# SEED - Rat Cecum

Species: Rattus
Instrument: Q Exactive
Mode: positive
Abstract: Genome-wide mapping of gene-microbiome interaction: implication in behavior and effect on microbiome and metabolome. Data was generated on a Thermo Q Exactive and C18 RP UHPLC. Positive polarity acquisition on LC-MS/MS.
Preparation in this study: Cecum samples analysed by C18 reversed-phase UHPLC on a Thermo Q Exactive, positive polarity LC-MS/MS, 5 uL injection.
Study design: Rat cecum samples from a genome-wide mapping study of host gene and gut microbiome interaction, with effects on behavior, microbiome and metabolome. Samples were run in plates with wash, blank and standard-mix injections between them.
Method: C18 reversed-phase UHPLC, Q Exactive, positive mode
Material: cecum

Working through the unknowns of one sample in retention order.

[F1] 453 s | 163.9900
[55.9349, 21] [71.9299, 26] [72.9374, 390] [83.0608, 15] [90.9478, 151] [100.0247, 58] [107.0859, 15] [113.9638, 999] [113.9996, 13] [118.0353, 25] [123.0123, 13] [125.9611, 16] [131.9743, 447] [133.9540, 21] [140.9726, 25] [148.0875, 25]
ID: Likely inorganic or metal-containing ion.

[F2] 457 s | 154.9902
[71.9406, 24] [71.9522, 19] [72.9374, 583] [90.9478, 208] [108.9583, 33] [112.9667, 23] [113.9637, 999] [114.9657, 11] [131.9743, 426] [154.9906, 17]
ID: Likely inorganic or metal-containing ion.

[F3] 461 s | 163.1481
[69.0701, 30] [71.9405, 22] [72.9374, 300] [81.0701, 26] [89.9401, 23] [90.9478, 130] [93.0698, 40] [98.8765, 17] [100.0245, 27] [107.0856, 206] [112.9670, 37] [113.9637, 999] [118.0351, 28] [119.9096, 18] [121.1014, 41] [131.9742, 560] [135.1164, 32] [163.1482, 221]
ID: Ion formula C12H19+; adduct and structure open. A better scan would help confirm this. Much of the strong signal is not assigned to this ion.

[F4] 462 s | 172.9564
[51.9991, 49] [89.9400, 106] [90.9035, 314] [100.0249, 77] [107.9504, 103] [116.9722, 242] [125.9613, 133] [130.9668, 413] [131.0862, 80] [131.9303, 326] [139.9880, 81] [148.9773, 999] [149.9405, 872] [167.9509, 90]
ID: Likely inorganic or metal-containing ion.

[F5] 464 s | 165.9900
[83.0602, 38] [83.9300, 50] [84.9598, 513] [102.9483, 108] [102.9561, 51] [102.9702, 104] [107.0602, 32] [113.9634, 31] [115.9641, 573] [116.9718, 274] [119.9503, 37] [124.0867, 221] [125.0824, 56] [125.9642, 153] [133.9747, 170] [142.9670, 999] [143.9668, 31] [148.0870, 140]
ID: Likely inorganic or metal-containing ion.

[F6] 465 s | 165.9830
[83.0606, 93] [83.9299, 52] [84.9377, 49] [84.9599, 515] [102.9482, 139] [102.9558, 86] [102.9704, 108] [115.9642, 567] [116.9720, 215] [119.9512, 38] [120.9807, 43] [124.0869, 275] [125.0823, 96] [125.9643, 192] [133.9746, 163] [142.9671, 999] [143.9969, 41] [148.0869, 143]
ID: Likely inorganic or metal-containing ion.

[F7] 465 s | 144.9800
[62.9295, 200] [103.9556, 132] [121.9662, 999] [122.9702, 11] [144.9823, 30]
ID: Likely inorganic or metal-containing ion. A better scan would help confirm this.

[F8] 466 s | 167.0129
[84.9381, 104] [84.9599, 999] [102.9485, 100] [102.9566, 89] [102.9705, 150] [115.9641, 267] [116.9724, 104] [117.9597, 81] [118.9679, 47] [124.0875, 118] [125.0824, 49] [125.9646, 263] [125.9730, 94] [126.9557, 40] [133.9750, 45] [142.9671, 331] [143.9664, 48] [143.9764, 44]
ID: Likely inorganic or metal-containing ion.

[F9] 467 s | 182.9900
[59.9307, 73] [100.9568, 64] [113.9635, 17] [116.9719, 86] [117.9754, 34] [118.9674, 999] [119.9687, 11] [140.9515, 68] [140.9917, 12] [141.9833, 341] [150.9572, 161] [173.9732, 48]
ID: Likely inorganic or metal-containing ion.

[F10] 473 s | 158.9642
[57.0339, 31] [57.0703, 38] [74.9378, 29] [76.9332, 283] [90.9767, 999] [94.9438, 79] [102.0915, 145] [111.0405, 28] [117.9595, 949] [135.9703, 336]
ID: Likely inorganic or metal-containing ion.

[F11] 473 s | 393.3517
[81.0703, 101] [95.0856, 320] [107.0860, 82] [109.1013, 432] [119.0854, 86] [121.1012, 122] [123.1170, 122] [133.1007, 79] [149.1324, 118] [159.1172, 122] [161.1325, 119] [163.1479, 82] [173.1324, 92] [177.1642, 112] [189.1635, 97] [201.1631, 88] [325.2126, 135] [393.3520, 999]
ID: Ion formula probably C29H45+.
Peaks:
  81.0703 = C6H9+
  95.0856 = C7H11+
  107.0860 = C8H11+
  109.1013 = C8H13+
  119.0854 = C9H11+
  121.1012 = C9H13+
  123.1170 = C9H15+
  133.1007 = C10H13+
  149.1324 = C11H17+
  159.1172 = C12H15+
  161.1325 = C12H17+
  163.1479 = C12H19+
  173.1324 = C13H17+
  177.1642 = C13H21+
  189.1635 = C14H21+
  201.1631 = C15H21+ (C14H24 lost)
  393.3520 = C29H45+ precursor

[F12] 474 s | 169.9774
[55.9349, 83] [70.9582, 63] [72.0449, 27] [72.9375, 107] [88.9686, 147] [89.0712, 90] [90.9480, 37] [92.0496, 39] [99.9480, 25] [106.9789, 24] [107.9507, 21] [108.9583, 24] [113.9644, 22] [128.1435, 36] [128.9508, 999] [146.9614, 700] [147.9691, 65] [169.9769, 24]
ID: Likely inorganic or metal-containing ion.

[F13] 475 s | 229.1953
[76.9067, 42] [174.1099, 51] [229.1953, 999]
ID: Ion formula probably C17H25+. A better scan would help confirm this.

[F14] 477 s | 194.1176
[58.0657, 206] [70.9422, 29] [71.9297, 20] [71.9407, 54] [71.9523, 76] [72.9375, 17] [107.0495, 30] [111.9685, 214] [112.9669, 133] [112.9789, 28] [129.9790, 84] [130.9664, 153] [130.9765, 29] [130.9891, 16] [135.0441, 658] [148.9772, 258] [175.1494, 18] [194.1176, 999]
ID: C11H16NO2+; most likely C11H16NO2 as [M]+. No structure assigned.

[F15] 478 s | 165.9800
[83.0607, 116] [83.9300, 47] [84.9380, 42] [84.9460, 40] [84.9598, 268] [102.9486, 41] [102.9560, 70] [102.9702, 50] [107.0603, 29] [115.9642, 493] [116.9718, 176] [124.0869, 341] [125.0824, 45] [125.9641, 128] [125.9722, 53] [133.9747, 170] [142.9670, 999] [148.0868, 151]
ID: Likely inorganic or metal-containing ion.

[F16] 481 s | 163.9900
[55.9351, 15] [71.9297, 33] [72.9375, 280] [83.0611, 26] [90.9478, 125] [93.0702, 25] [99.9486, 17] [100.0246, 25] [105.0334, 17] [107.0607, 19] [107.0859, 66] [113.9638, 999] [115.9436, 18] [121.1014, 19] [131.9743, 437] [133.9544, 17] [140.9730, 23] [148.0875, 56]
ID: Likely inorganic or metal-containing ion.

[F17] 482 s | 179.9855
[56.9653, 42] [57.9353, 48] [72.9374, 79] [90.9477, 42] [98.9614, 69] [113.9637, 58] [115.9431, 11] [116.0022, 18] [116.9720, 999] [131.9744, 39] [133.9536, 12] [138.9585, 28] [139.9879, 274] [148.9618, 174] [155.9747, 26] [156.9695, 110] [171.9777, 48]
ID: Reads as iron adduct ion (FeC5H6N3O+).

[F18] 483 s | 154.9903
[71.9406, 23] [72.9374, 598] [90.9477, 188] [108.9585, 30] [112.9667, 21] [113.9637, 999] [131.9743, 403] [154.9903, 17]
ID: Likely inorganic or metal-containing ion.

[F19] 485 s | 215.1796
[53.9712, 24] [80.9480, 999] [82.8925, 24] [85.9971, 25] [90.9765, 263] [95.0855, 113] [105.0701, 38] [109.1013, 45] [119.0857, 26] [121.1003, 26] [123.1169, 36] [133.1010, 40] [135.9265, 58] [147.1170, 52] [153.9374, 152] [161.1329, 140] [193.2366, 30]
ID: Ion formula probably C16H23+. A better scan would help confirm this. Much of the strong signal is not assigned to this ion.

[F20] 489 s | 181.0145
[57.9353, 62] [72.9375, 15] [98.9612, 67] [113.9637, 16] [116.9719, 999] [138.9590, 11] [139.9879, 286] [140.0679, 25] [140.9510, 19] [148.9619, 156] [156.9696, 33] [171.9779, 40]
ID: Likely inorganic or metal-containing ion.

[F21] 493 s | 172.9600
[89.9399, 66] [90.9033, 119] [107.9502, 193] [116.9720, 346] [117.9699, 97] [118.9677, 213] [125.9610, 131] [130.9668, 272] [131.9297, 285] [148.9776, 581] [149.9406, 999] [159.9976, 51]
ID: Likely inorganic or metal-containing ion.

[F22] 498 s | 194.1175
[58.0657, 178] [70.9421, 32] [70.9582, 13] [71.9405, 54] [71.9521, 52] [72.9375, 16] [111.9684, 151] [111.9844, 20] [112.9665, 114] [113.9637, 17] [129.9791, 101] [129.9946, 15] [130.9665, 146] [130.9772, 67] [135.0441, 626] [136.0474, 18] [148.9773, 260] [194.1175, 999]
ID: C11H16NO2+; most likely C11H16NO2 as [M]+. No structure assigned.

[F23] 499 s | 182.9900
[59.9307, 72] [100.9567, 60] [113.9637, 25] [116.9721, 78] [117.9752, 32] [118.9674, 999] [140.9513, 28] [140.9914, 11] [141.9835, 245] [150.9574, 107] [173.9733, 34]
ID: Likely inorganic or metal-containing ion.

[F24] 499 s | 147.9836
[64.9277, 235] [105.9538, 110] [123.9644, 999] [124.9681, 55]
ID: Likely inorganic or metal-containing ion.

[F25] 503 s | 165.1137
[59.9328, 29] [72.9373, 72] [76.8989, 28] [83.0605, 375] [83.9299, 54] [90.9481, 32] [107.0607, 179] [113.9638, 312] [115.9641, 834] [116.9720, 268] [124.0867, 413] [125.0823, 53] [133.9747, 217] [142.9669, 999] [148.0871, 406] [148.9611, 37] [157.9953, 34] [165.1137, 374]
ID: Ion formula probably C8H13N4+. Much of the strong signal is not assigned to this ion.
